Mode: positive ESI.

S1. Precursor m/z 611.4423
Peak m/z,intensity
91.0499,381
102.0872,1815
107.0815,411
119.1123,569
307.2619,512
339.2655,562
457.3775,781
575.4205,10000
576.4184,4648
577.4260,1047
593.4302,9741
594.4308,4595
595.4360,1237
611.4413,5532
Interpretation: Ion formula probably C37H59N2O5+. Eluted at 21.3 min.
Assigned peaks: m/z 611.4413 C37H59N2O5+ precursor; m/z 593.4302 C37H57N2O4+ loss of H2O; m/z 575.4205 C37H55N2O3+ loss of 2 H2O; m/z 307.2619 C20H35O2+; m/z 107.0815 C3H11N2O2+

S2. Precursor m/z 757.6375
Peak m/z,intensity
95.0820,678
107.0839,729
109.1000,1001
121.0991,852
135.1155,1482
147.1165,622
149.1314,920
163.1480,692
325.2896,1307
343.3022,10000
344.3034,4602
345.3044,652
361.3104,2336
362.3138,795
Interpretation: By mass alone: 163.1480 C12H19+, 147.1165 C11H15+. No formula scored well. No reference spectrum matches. Eluted at 21.6 min.

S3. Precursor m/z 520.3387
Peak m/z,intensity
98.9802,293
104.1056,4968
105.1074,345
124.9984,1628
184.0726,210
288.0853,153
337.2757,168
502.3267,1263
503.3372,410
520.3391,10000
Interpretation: Tentatively the lipid LPC 18:2 (C26H50NO7P, [M+H]+). Eluted at 21.2 min.
Assigned peaks: m/z 520.3391 C26H51NO7P+ precursor; m/z 502.3267 C26H49NO6P+ loss of H2O; m/z 184.0726 C5H15NO4P+; m/z 124.9984 C2H6O4P+; m/z 104.1056 C5H14NO+

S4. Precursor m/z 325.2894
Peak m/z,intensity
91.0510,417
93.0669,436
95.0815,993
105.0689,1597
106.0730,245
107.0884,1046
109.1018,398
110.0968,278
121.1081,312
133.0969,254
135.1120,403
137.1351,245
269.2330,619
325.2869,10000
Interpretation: Ion formula probably C24H37+. Eluted at 21.7 min.

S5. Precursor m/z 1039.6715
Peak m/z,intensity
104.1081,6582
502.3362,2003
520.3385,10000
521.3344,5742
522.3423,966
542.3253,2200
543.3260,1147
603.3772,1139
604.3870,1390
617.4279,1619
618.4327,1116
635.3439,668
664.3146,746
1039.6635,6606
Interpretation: Ion formula C52H101N2O14P2+; adduct and structure open. Another ion of the same compound would help confirm this. Eluted at 21.3 min.

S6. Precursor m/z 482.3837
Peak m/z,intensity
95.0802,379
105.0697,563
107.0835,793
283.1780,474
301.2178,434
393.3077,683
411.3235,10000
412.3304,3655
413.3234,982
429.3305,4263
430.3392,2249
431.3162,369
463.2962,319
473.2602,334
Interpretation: Candidate ion formulas, none certain: C28H52NO5+, score 0.62. If C28H52NO5+: fragment formulas: 429.3305 C28H45O3+, 413.3234 C24H45O5+, 411.3235 C28H43O2+, 107.0835 C8H11+, 105.0697 C8H9+. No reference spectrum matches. Eluted at 22.6 min.

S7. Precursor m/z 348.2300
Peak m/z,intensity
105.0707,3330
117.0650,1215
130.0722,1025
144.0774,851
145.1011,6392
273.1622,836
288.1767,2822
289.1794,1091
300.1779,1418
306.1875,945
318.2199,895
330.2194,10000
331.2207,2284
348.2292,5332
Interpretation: Neutral losses: H2O to 330.2194. By mass alone: 145.1011 C11H13+. Candidate ion formulas, none certain: C19H30N3O3+, score 0.22. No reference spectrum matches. Eluted at 22.1 min.

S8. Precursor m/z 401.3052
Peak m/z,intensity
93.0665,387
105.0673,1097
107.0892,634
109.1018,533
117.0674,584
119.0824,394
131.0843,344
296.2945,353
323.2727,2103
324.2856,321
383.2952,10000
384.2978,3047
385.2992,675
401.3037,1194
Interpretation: Likely formula C26H40O3 ([M+H]+, ion C26H41O3+). Eluted at 21.9 min.
Assigned peaks: m/z 401.3037 C26H41O3+ precursor; m/z 383.2952 C26H39O2+ loss of H2O; m/z 323.2727 C24H35+ loss of C2H6O3; m/z 109.1018 C8H13+

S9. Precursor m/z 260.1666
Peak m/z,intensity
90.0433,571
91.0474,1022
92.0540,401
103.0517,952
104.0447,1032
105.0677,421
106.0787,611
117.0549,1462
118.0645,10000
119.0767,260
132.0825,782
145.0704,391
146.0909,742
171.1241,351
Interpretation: Candidate ion formulas, none certain: C16H22NO2+, score 0.27. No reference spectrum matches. Eluted at 21.3 min.

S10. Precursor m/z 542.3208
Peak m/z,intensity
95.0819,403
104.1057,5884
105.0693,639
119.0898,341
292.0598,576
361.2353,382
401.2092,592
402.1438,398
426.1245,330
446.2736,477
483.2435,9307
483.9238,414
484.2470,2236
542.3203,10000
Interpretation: Tentatively the lipid LPC 18:2 (C26H50NO7P, [M+Na]+). Eluted at 21.2 min.
Assigned peaks: m/z 542.3203 C26H50NNaO7P+ precursor; m/z 483.2435 C23H41NaO7P+ loss of C3H9N; m/z 401.2092 C20H34O6P+; m/z 361.2353 C20H34NaO4+; m/z 105.0693 C8H9+; m/z 104.1057 C5H14NO+

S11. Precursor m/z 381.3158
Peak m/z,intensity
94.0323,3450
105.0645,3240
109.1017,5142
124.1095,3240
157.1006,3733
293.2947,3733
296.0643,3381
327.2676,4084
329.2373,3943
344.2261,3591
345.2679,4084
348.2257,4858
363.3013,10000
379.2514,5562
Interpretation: Neutral losses: H2O to 363.3013. By mass alone: 109.1017 C8H13+. No formula scored well. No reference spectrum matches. Eluted at 22.1 min.

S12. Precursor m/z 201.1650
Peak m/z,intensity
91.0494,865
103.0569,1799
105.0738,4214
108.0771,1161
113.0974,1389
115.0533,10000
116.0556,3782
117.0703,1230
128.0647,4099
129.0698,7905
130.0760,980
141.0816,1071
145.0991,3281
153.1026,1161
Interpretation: Ion formula probably C15H21+. Eluted at 22.0 min.
Assigned peaks: m/z 145.0991 C11H13+ loss of C4H8; m/z 129.0698 C10H9+ loss of C5H12; m/z 117.0703 C9H9+ loss of C6H12; m/z 115.0533 C9H7+ loss of C6H14

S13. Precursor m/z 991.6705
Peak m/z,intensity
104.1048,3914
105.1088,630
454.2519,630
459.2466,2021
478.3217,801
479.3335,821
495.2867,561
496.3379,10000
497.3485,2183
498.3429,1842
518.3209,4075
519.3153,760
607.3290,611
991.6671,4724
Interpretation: Tentatively the lipid LPC 16:0 (C24H50NO7P, [2M+H]+). Another ion of the same compound would help confirm this. Eluted at 22.4 min.
Assigned peaks: m/z 991.6671 C48H101N2O14P2+ precursor; m/z 104.1048 C5H14NO+

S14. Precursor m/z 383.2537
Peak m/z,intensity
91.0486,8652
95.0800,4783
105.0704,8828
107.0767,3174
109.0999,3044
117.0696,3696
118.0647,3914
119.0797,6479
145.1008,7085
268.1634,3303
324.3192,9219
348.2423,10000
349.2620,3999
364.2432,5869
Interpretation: Neutral losses: H2S to 349.2620. By mass alone: 145.1008 C11H13+, 119.0797 C4H11N2O2+, 117.0696 C9H9+. No formula scored well. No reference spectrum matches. Eluted at 22.2 min.

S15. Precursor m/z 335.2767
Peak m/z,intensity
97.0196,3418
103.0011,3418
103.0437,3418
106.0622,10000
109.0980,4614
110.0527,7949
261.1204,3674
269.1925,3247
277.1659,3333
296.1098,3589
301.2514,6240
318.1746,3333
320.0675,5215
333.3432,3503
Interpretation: By mass alone: 103.0011 C3H3O4+. No formula scored well. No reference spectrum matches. Eluted at 22.5 min.

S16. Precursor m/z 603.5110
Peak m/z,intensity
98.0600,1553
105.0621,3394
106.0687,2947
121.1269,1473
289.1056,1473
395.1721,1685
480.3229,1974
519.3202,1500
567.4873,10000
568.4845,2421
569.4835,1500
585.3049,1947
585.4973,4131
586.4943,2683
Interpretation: Neutral losses: H2O to 585.4973, 2 H2O to 567.4873. No formula scored well. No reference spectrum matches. Eluted at 22.5 min.

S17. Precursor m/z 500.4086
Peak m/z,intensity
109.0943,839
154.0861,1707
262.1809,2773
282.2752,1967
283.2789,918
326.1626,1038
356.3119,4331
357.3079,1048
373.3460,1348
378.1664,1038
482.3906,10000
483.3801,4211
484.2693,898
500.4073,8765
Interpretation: Neutral losses: NH3 to 483.3801. Candidate ion formulas, none certain: C27H54N3O5+, score 0.40. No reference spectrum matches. Eluted at 22.2 min.

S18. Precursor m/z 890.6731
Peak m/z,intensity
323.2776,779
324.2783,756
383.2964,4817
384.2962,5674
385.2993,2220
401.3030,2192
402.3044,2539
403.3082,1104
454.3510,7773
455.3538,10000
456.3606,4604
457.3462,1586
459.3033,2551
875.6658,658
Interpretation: Likely formula C26H44O5 ([2M+NH4]+, ion C52H92NO10+). Another ion of the same compound would help confirm this. Eluted at 21.8 min.
Assigned peaks: m/z 456.3606 C33H46N+; m/z 454.3510 C26H48NO5+; m/z 401.3030 C26H41O3+; m/z 383.2964 C26H39O2+

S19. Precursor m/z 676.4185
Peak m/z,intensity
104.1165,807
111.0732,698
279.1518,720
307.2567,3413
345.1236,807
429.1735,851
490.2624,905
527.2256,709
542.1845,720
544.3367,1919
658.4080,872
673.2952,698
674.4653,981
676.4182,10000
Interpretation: Neutral losses: H2O to 658.4080. By mass alone: 104.1165 C4H14N3+. No formula scored well. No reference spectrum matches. Eluted at 22.7 min.

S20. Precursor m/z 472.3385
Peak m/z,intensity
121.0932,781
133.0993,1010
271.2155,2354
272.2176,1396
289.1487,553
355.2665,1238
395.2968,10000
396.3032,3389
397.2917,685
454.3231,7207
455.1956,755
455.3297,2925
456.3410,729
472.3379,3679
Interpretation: Neutral losses: H2O to 454.3231. Candidate ion formulas, none certain: C24H46N3O6+, score 0.09. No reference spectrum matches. Eluted at 21.9 min.

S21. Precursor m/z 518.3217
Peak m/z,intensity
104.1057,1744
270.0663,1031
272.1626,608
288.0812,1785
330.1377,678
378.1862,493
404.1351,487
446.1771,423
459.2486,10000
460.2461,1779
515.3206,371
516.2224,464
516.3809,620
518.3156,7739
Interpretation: Likely the lipid LPC 16:0 (C24H50NO7P, [M+Na]+). Eluted at 22.3 min.
Assigned peaks: m/z 518.3156 C24H50NNaO7P+ precursor; m/z 460.2461 C20H40NNaO7P+ loss of C4H10; m/z 459.2486 C21H41NaO7P+ loss of C3H9N; m/z 104.1057 C5H14NO+

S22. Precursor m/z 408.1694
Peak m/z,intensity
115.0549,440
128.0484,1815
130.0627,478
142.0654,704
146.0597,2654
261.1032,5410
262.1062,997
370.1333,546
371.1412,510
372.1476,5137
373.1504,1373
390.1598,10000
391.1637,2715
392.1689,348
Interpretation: Neutral losses: H2O to 390.1598, 2 H2O to 372.1476. Candidate ion formulas, none certain: C17H30NO8S+, score 0.24. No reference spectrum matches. Eluted at 21.3 min.

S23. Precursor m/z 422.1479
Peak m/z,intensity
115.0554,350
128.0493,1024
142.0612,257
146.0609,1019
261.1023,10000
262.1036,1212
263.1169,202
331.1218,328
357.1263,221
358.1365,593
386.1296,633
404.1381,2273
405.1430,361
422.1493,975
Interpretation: Neutral losses: H2O to 404.1381. By mass alone: 128.0493 C9H6N+. Candidate ion formulas, none certain: C20H25ClN3O5+, score 0.09. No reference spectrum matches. Eluted at 21.8 min.

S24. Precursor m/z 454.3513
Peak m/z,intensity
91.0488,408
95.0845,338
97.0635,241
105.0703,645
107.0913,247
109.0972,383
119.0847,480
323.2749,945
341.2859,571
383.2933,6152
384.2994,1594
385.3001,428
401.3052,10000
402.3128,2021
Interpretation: Likely formula C26H44O5 ([M+NH4]+, ion C26H48NO5+). Eluted at 21.7 min.
Assigned peaks: m/z 401.3052 C26H41O3+ loss of 2 H2O + NH3; m/z 383.2933 C26H39O2+ loss of H9NO3; m/z 341.2859 C24H37O+; m/z 323.2749 C24H35+; m/z 119.0847 C9H11+; m/z 105.0703 C8H9+
Ranked candidates for C26H44O5 [M+NH4]+: CCC1C(O)C2C3CCC(C(C)CCC(=O)O)C3(C)CC(O)C2C2(C)CCC(O)CC12 (0.15); CCC1C(O)C2C(CC(O)C3(C)C(C(C)CCC(=O)O)CCC23)C2(C)CCC(O)CC12 (0.07); Dihomocholic acid, CC(CCCCC(=O)O)C1CCC2C3C(O)CC4CC(O)CCC4(C)C3CC(O)C12C (0.06); CCC1C(O)C2C(CCC3(C)C2CC(O)C3C(C)CCC(=O)O)C2(C)CCC(O)CC12 (0.05); CC(CC(C)C1CCC2C3C(O)C(C)C4CC(O)CCC4(C)C3CC(O)C12C)C(=O)O (0.04); none of these (0.63)

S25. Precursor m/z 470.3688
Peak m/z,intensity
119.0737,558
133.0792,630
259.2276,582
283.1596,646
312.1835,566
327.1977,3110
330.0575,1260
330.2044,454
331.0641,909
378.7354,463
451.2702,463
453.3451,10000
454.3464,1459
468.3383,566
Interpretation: No formula scored well. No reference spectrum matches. Eluted at 21.7 min.

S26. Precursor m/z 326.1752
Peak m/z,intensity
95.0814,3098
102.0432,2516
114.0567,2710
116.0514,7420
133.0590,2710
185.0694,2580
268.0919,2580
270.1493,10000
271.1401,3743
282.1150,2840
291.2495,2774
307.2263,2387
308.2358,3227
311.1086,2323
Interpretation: No formula scored well. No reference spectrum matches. Eluted at 22.3 min.

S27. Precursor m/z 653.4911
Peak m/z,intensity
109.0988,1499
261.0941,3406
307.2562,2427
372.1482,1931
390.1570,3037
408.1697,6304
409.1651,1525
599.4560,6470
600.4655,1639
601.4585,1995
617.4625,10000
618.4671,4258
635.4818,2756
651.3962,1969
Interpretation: Neutral losses: H2O to 635.4818, 2 H2O to 617.4625, 3 H2O to 599.4560. No formula scored well. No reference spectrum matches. Eluted at 21.3 min.

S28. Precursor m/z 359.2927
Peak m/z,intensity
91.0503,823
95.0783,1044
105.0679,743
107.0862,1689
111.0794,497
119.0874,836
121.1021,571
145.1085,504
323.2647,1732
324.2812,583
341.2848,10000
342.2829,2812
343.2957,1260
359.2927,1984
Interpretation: Ion formula probably C24H39O2+. Eluted at 21.9 min.
Assigned peaks: m/z 359.2927 C24H39O2+ precursor; m/z 341.2848 C24H37O+ loss of H2O; m/z 121.1021 C9H13+; m/z 111.0794 C7H11O+; m/z 107.0862 C8H11+; m/z 105.0679 C8H9+

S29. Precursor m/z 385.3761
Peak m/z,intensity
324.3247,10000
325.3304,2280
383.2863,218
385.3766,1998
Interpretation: Likely formula C23H48N2O2 ([M+H]+, ion C23H49N2O2+). Eluted at 21.9 min.
Assigned peaks: m/z 385.3766 C23H49N2O2+ precursor; m/z 324.3247 C21H42NO+ loss of C2H7NO
Ranked candidates for C23H48N2O2 [M+H]+: N,N-dimethyl-3-(octadecanoylamino)propan-1-amine oxide, CCCCCCCCCCCCCCCCCC(=O)NCCC[N+](C)(C)[O-] (0.49); none of these (0.51)

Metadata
Species: Bacillus tequilensis
MS platform: micrOTOF-Q II
Preparation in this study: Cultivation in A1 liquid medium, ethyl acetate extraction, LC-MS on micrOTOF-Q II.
Sample metadata: material: bacterial culture extract; medium: A1 liquid medium; extract: ethyl acetate; strain: BRB-191; method: micrOTOF-Q II
Title: Marine Bacteria from Sao / Brazil
Keywords: Marine, Bacteria
